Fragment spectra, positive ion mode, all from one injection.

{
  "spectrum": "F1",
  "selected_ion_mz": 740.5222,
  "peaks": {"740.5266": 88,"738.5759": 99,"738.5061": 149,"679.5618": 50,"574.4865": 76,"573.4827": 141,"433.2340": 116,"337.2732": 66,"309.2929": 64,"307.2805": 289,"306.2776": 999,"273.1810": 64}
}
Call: Tentatively LNAPE 18:2/N-18:2, CCCCCC=CCC=CCCCCCCCC(=O)NCCOP(=O)(O)OCC(O)COC(=O)CCCCCCCC=CCC=CCCCCC or a related isomer (C41H74NO8P, [M+H]+). RT 13.5 min.
Fragment ions: m/z 306.2776 C20H36NO+; m/z 337.2732 C21H37O3+; m/z 433.2340 C21H38O7P+; m/z 740.5266 C41H75NO8P+ precursor
Ranked candidates for C41H74NO8P [M+H]+: LNAPE 18:2/N-18:2, CCCCCC=CCC=CCCCCCCCC(=O)NCCOP(=O)(O)OCC(O)COC(=O)CCCCCCCC=CCC=CCCCCC 0.33; not listed 0.67

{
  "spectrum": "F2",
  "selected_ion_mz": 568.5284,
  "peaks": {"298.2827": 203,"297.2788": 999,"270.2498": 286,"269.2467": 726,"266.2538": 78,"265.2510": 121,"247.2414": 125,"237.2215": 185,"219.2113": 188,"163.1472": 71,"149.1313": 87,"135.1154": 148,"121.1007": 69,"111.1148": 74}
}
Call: Tentatively 7-[(Z)-heptadec-10-enoyl]oxyoctadecanoic acid, CCCCCCC=CCCCCCCCCC(=O)OC(CCCCCCCCCCC)CCCCCC(=O)O or a related isomer (C35H66O4, [M+NH4]+). RT 13.5 min.
Fragment ions: m/z 121.1007 C9H13+; m/z 149.1313 C11H17+; m/z 163.1472 C12H19+; m/z 219.2113 C16H27+; m/z 237.2215 C16H29O+; m/z 247.2414 C18H31+; m/z 265.2510 C18H33O+; m/z 269.2467 C17H33O2+; m/z 297.2788 C19H37O2+

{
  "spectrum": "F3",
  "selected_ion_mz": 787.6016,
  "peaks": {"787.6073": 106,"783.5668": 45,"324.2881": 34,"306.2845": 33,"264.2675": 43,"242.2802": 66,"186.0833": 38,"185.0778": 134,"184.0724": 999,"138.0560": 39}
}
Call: Tentative composition C44H85NO8P+. Likely class: Glycerophospholipids. What was isolated is the M+1 isotope of that ion. RT 13.6 min.

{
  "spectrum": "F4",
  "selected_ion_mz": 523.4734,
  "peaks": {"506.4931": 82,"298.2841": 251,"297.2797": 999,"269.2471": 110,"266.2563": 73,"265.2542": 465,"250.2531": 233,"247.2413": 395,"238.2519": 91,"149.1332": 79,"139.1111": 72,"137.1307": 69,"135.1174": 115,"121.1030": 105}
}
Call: Tentative composition C33H63O4+. Likely class: Fatty Acyls. RT 13.1 min.
Fragment ions: m/z 135.1174 C10H15+; m/z 139.1111 C9H15O+; m/z 247.2413 C18H31+; m/z 269.2471 C17H33O2+; m/z 297.2797 C19H37O2+

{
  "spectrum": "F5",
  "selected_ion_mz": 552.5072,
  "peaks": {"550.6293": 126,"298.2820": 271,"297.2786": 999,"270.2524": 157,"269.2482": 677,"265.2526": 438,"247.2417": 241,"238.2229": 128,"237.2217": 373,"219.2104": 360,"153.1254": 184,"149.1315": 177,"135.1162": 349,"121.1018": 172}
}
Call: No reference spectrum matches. No formula scored well. Low-mass fragments fit 149.1315 C11H17+, 135.1162 C10H15+, 121.1018 C9H13+. RT 13.5 min.

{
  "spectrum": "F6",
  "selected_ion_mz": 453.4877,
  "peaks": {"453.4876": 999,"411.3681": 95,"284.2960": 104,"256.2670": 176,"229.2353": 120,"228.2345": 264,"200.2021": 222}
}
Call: Composition C30H62NO+; not identified further. What was isolated is the M+1 isotope of that ion. RT 13.2 min.

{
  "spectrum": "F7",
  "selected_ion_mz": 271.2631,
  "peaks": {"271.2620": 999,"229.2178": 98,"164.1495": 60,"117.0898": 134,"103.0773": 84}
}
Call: C17H35O2+; most likely C17H34O2 as [M+H]+. No structure assigned. RT 14.3 min.

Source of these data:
Sample origin: Homo sapiens
Mass spectrometer: maXis
Study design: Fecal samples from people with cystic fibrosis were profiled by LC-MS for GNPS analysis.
Material: feces
Clinical group: cystic fibrosis
Data set: CF Fecal study
